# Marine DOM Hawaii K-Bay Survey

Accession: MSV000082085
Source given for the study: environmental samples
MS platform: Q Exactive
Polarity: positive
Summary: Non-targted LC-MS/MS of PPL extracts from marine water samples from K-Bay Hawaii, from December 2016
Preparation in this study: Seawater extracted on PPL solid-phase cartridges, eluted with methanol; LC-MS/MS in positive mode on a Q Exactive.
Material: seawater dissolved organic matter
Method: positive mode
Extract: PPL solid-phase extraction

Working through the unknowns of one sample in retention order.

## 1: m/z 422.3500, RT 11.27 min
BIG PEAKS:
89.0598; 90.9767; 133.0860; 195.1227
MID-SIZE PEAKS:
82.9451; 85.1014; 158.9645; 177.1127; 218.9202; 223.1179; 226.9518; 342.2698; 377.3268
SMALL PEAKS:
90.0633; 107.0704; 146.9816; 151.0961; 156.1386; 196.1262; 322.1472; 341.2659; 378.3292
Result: Likely formula C22H44O6 ([M+NH4]+, ion C22H48NO6+). Likely class: Carboxylic acids and derivatives. Estimated probability 0.90.
Fragment ions: 377.3268 C21H45O5+ | 223.1179 C9H19O6+ | 195.1227 C8H19O5+ | 156.1386 C9H18NO+ | 151.0961 C6H15O4+ | 107.0704 C4H11O3+ | 85.1014 C6H13+
Candidates for C22H44O6 [M+NH4]+, with the chance of each: CCCCCCCCCCCCCOCCOCCOCCOCCOC=O (in silico): 12% | something else: 88%

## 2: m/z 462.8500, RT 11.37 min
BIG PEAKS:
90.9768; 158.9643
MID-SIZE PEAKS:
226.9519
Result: Reads as salt cluster ion (C4H8O10Cl2Na6K+). Estimated probability 0.87.

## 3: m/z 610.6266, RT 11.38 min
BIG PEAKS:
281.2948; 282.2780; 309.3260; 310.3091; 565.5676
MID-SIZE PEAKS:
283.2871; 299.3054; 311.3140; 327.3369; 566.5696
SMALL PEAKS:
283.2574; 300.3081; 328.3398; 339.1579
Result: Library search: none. Ranked ion formulas (unconfirmed): C38H80N3O2+ 0.08. Precursor loses C2H7N to 565.5676.

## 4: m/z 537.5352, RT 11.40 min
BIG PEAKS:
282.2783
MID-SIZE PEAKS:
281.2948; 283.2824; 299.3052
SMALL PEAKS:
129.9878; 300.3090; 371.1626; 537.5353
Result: [M+H]+ of C34H68N2O2; a weak lead is N-[2-(hexadecanoylamino)ethyl]hexadecanamide, CCCCCCCCCCCCCCCC(=O)NCCNC(=O)CCCCCCCCCCCCCCC or something close to it. Likely class: Fatty Acyls. Estimated probability 0.68.
Fragment ions: 537.5353 C34H69N2O2+ (precursor) | 299.3052 C18H39N2O+ | 282.2783 C18H36NO+ | 281.2948 C18H37N2+
Candidates for C34H68N2O2 [M+H]+, with the chance of each: N-[2-(hexadecanoylamino)ethyl]hexadecanamide, CCCCCCCCCCCCCCCC(=O)NCCNC(=O)CCCCCCCCCCCCCCC: 68% | something else: 32%

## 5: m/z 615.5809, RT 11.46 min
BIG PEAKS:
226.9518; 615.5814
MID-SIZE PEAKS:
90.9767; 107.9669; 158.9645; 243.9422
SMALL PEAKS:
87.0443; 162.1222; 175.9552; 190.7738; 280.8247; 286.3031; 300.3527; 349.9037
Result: Likely inorganic or metal-containing ion. Estimated probability 0.80.

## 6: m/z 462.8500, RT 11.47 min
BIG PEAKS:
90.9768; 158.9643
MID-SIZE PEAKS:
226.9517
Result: Reads as salt cluster ion (C4H8O10Cl2Na6K+). Estimated probability 0.87.

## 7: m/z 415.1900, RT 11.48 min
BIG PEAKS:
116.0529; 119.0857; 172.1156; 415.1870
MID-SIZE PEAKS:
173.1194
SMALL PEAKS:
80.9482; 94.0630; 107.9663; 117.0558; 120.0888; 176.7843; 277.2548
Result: Tentative composition C18H36N2NaOS3+. This ion alone may not settle the call. Estimated probability 0.59.
Fragment ions: 415.1870 C18H36N2NaOS3+ (precursor) | 172.1156 C9H18NS+ | 119.0857 C9H11+ | 116.0529 C5H10NS+

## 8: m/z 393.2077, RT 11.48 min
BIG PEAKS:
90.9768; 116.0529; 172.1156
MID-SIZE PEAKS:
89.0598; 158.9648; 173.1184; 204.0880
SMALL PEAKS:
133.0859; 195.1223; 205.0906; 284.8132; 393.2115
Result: Tentative composition C18H37N2OS3+. Estimated probability 0.53.
Fragment ions: 204.0880 C9H18NS2+ | 172.1156 C9H18NS+ | 116.0529 C5H10NS+

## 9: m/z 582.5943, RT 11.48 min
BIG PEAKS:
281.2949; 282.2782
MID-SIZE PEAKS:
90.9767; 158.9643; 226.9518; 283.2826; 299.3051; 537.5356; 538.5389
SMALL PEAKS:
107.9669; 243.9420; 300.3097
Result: Likely N-[2-(hexadecanoylamino)ethyl]octadecanamide, CCCCCCCCCCCCCCCCCC(=O)NCCNC(=O)CCCCCCCCCCCCCCC or a close isomer (C36H72N2O2, [M+NH4]+). Estimated probability 0.72.
Fragment ions: 537.5356 C34H69N2O2+ | 299.3051 C18H39N2O+ | 282.2782 C18H36NO+ | 281.2949 C18H37N2+
Candidates for C36H72N2O2 [M+NH4]+, with the chance of each: N-[2-(hexadecanoylamino)ethyl]octadecanamide, CCCCCCCCCCCCCCCCCC(=O)NCCNC(=O)CCCCCCCCCCCCCCC: 72% | something else: 28%

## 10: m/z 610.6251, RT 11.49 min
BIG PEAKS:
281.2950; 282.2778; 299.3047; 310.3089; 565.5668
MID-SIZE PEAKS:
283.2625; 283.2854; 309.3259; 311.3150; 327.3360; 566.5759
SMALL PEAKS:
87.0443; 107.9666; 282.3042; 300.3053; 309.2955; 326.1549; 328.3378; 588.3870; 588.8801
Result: Tentative composition C38H80N3O2+. This ion alone may not settle the call. Estimated probability 0.58.
Fragment ions: 565.5668 C36H73N2O2+ | 327.3360 C20H43N2O+ | 310.3089 C20H40NO+ | 309.3259 C20H41N2+ | 299.3047 C18H39N2O+ | 283.2625 C18H35O2+ | 282.2778 C18H36NO+ | 281.2950 C18H37N2+ | 87.0443 C4H7O2+

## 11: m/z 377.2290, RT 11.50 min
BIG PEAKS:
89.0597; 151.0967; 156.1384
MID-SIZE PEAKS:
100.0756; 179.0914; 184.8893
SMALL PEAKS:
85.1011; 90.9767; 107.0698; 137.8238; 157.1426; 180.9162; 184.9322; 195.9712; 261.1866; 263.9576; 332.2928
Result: Tentative composition C22H33O5+. This spectrum alone may not be enough to confirm it.

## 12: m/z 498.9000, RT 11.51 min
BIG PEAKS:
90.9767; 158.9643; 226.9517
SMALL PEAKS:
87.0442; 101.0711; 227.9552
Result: Reads as salt cluster ion (C7H3O10F6Na6+). Estimated probability 0.96.

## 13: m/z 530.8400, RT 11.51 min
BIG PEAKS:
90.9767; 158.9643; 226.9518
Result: Reads as salt cluster ion (C5H9O12Cl2Na7K+). Estimated probability 0.85.

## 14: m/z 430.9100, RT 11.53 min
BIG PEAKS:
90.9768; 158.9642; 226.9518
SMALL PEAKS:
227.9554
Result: Likely inorganic or metal-containing ion. Estimated probability 0.80.

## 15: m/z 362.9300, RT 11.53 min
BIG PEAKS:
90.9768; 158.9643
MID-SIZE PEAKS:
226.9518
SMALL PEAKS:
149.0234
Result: Reads as salt cluster ion (C2H9O10SNa6+). Estimated probability 0.97.

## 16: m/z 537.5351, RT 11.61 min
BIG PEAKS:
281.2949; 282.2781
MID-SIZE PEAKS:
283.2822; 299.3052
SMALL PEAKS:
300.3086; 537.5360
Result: [M+H]+ of C34H68N2O2; a weak lead is N-[2-(hexadecanoylamino)ethyl]hexadecanamide, CCCCCCCCCCCCCCCC(=O)NCCNC(=O)CCCCCCCCCCCCCCC or something close to it. Likely class: Fatty Acyls. Estimated probability 0.68.
Fragment ions: 537.5360 C34H69N2O2+ (precursor) | 299.3052 C18H39N2O+ | 282.2781 C18H36NO+ | 281.2949 C18H37N2+
Candidates for C34H68N2O2 [M+H]+, with the chance of each: N-[2-(hexadecanoylamino)ethyl]hexadecanamide, CCCCCCCCCCCCCCCC(=O)NCCNC(=O)CCCCCCCCCCCCCCC: 68% | something else: 32%

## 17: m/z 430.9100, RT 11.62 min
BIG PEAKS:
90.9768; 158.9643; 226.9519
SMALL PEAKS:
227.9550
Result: Likely inorganic or metal-containing ion. Estimated probability 0.80.

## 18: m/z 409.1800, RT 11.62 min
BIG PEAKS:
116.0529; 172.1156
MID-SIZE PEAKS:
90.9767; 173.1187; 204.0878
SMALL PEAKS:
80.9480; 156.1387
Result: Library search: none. Ranked ion formulas (unconfirmed): C20H29N2O5S+ 0.09.

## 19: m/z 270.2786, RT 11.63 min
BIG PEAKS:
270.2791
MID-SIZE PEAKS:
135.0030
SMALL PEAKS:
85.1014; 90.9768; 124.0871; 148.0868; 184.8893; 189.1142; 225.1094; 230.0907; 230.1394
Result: The ion is C17H36NO+. A better scan would help confirm this.
